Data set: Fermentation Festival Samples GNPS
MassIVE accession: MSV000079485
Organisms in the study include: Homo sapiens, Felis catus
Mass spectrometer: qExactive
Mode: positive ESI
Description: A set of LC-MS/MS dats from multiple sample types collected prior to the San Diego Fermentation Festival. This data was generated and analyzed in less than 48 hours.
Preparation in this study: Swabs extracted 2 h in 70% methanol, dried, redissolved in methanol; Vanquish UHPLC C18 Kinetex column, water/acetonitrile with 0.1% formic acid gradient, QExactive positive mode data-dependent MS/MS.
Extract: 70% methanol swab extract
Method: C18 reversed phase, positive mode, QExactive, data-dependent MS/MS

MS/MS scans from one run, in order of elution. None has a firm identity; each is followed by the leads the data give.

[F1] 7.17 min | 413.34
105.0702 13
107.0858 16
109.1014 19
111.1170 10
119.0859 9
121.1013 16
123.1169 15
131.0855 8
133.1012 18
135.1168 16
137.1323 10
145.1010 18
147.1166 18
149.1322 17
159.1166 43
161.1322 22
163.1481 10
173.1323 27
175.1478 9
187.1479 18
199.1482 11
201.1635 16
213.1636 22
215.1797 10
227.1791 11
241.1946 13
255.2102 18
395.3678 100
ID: Small ions: 173.1323 C13H17+, 163.1481 C12H19+, 161.1322 C12H17+, 159.1166 C12H15+, 149.1322 C11H17+, 147.1166 C11H15+, 145.1010 C11H13+, 137.1323 C10H17+, 135.1168 C10H15+, 133.1012 C10H13+, 131.0855 C10H11+, 123.1169 C9H15+, 119.0859 C9H11+, 111.1170 C8H15+, 109.1014 C8H13+, 107.0858 C8H11+, 105.0702 C8H9+.

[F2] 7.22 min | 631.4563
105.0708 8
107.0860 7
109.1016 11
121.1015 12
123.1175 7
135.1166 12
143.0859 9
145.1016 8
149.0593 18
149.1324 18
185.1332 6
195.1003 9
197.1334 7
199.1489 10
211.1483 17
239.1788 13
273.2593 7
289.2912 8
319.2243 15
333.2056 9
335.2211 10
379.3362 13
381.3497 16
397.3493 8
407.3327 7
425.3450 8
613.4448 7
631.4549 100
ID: Small ions: 149.1324 C11H17+, 145.1016 C11H13+, 143.0859 C11H11+, 135.1166 C10H15+, 109.1016 C8H13+, 107.0860 C8H11+.

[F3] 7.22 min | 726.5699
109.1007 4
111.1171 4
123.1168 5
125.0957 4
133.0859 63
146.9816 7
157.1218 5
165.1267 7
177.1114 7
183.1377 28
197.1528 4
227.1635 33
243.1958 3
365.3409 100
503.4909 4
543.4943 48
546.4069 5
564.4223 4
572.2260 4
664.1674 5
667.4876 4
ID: Small ions: 133.0859 C6H13O3+, 123.1168 C9H15+. Possible markers: 133.0859 (polyethylene glycol unit).

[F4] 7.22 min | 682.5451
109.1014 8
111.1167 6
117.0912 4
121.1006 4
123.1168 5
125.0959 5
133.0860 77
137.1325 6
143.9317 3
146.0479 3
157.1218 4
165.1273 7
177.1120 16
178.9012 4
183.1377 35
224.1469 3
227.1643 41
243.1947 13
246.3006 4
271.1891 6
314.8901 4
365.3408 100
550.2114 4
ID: Small ions: 165.1273 C11H17O+, 137.1325 C10H17+, 133.0860 C6H13O3+, 125.0959 C8H13O+, 111.1167 C8H15+, 109.1014 C8H13+. Possible markers: 133.0860 (polyethylene glycol unit).

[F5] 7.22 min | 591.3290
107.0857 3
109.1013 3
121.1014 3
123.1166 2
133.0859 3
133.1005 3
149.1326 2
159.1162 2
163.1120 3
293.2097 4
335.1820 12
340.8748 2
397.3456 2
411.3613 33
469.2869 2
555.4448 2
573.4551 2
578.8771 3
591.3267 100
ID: Small ions: 163.1120 C11H15O+, 159.1162 C12H15+, 149.1326 C11H17+, 133.1005 C10H13+, 133.0859 C6H13O3+, 123.1166 C9H15+, 109.1013 C8H13+, 107.0857 C8H11+.

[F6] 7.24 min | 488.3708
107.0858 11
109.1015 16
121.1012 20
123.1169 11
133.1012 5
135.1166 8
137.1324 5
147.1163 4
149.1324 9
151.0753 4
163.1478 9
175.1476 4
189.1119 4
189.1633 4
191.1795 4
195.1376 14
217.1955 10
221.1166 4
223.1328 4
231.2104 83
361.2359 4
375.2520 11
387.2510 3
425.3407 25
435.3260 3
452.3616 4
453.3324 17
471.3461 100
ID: Small ions: 163.1478 C12H19+, 149.1324 C11H17+, 135.1166 C10H15+, 123.1169 C9H15+, 109.1015 C8H13+, 107.0858 C8H11+.

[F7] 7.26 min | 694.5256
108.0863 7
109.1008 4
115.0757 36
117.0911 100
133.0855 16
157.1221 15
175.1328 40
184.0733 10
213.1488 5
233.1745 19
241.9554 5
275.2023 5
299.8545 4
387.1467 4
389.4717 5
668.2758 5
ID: Small ions: 157.1221 C9H17O2+, 133.0855 C6H13O3+, 117.0911 C6H13O2+, 115.0757 C6H11O2+. Possible markers: 133.0855 (polyethylene glycol unit).

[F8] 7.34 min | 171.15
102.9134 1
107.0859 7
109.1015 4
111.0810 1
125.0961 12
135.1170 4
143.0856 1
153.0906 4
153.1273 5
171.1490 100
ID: Small ions: 125.0961 C8H13O+, 111.0810 C7H11O+, 109.1015 C8H13+.

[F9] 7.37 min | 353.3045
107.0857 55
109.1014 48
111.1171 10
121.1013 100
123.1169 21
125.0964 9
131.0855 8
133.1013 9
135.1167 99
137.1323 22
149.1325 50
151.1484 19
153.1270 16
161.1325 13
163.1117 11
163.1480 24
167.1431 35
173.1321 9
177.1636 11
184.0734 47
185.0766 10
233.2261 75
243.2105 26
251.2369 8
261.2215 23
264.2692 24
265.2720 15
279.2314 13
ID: Small ions: 167.1431 C11H19O+, 163.1480 C12H19+, 153.1270 C10H17O+, 151.1484 C11H19+, 149.1325 C11H17+, 137.1323 C10H17+, 135.1167 C10H15+, 133.1013 C10H13+, 131.0855 C10H11+, 125.0964 C8H13O+, 123.1169 C9H15+, 111.1171 C8H15+, 109.1014 C8H13+, 107.0857 C8H11+.

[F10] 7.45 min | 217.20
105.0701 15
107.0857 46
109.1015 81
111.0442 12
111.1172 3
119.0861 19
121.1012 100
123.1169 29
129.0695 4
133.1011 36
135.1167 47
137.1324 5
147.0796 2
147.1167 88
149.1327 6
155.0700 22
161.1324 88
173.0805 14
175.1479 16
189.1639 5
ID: Possibly a dimer of the ion at 109.1015.

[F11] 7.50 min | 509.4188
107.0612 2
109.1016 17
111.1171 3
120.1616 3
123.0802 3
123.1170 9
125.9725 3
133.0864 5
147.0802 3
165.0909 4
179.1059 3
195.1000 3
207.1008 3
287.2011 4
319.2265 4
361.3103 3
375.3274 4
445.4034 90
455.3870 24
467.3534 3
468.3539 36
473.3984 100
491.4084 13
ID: Small ions: 123.1170 C9H15+, 109.1016 C8H13+.

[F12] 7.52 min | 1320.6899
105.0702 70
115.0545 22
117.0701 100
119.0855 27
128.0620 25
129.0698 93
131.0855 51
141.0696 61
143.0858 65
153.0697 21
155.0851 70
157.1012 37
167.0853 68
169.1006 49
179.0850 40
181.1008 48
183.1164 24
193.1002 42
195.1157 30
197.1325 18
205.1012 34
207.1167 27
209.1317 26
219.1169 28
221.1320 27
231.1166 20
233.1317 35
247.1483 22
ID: Small ions: 169.1006 C13H13+, 157.1012 C12H13+, 155.0851 C12H11+, 143.0858 C11H11+, 141.0696 C11H9+, 131.0855 C10H11+, 129.0698 C10H9+, 119.0855 C9H11+, 117.0701 C9H9+, 115.0545 C9H7+, 105.0702 C8H9+.

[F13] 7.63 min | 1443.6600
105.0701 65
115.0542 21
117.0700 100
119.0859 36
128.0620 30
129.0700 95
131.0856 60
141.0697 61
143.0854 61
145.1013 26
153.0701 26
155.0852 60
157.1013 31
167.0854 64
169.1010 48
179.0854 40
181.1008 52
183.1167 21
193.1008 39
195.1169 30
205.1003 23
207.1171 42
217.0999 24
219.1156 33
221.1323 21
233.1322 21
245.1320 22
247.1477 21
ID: Small ions: 169.1010 C13H13+, 157.1013 C12H13+, 155.0852 C12H11+, 153.0701 C12H9+, 145.1013 C11H13+, 143.0854 C11H11+, 141.0697 C11H9+, 131.0856 C10H11+, 129.0700 C10H9+, 119.0859 C9H11+, 117.0700 C9H9+, 115.0542 C9H7+, 105.0701 C8H9+.

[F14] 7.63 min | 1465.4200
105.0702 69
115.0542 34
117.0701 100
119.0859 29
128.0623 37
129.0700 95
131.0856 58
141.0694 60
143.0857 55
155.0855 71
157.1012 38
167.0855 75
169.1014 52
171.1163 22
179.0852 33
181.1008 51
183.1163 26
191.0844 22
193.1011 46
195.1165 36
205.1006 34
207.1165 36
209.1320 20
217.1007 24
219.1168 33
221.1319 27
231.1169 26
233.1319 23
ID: Small ions: 171.1163 C13H15+, 169.1014 C13H13+, 157.1012 C12H13+, 155.0855 C12H11+, 143.0857 C11H11+, 141.0694 C11H9+, 131.0856 C10H11+, 129.0700 C10H9+, 119.0859 C9H11+, 117.0701 C9H9+, 115.0542 C9H7+, 105.0702 C8H9+.

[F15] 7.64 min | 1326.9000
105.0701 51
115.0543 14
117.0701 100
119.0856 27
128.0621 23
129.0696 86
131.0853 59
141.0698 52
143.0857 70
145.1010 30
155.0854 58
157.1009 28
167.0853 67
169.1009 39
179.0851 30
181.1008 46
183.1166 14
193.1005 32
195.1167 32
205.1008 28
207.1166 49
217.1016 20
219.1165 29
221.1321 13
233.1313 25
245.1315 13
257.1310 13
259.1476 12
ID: Small ions: 169.1009 C13H13+, 157.1009 C12H13+, 155.0854 C12H11+, 145.1010 C11H13+, 143.0857 C11H11+, 141.0698 C11H9+, 131.0853 C10H11+, 129.0696 C10H9+, 119.0856 C9H11+, 117.0701 C9H9+, 115.0543 C9H7+, 105.0701 C8H9+.
